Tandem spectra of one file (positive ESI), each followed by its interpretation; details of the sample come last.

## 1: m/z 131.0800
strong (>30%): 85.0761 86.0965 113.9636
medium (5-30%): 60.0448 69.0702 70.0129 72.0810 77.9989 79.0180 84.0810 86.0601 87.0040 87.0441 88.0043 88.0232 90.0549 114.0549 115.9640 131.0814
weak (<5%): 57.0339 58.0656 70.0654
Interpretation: Low-mass fragments fit 114.0549 C5H8NO2+, 90.0549 C3H8NO2+, 87.0441 C4H7O2+, 86.0601 C4H8NO+, 85.0761 C4H9N2+, 84.0810 C5H10N+, 72.0810 C4H10N+, 60.0448 C2H6NO+. Elutes at 2.0 min.

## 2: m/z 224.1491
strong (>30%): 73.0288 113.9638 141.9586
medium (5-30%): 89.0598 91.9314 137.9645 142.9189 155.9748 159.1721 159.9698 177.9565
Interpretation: Tentative composition C9H22NO5+. Much of the strong signal is not assigned to this ion. Elutes at 1.8 min.

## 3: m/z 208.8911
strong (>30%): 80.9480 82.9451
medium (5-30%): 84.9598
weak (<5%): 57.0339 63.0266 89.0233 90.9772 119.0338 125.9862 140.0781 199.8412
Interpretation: Reads as inorganic or metal-containing ion. Confidence 0.80. Elutes at 0.3 min.

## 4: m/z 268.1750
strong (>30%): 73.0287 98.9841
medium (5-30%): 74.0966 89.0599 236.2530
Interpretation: Tentative composition C11H26NO6+. This spectrum alone may not be enough to confirm it. Much of the strong signal is not assigned to this ion. Elutes at 4.3 min.

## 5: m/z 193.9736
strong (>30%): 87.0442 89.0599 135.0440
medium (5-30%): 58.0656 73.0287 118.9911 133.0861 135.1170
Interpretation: No confident match or formula. Elutes at 2.3 min.

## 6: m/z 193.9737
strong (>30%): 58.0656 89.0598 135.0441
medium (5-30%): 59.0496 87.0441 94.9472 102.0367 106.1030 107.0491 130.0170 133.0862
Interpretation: Not annotated. Elutes at 1.6 min.

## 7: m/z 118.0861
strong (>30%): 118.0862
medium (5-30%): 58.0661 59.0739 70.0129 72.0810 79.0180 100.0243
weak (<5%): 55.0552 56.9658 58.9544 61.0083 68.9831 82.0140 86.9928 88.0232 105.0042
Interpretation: Ion formula C5H12NO2+; adduct and structure open. Possibly formed in the source. Elutes at 0.3 min.

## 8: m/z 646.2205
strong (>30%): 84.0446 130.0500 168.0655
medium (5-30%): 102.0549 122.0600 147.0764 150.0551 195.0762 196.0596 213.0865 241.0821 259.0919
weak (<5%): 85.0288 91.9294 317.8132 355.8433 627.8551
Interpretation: C25H36N5O15+; most likely C25H35N5O15 as [M+H]+. No structure assigned. Confidence 0.90. Elutes at 0.4 min.
Assigned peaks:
84.0446 C4H6NO+
102.0549 C4H8NO2+
122.0600 C7H8NO+
130.0500 C5H8NO3+
147.0764 C5H11N2O3+
150.0551 C8H8NO2+
168.0655 C8H10NO3+
195.0762 C9H11N2O3+
196.0596 C9H10NO4+
213.0865 C9H13N2O4+
241.0821 C10H13N2O5+
259.0919 C10H15N2O6+

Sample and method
Source given for the study: environmental samples
Acquired on: Q Exactive
Study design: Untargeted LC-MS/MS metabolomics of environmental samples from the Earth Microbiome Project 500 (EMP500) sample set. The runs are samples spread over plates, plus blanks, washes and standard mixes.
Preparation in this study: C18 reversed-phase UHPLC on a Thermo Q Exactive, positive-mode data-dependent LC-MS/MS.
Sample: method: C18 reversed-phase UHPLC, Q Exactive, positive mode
Title: EMP 500 Metabolomics
MassIVE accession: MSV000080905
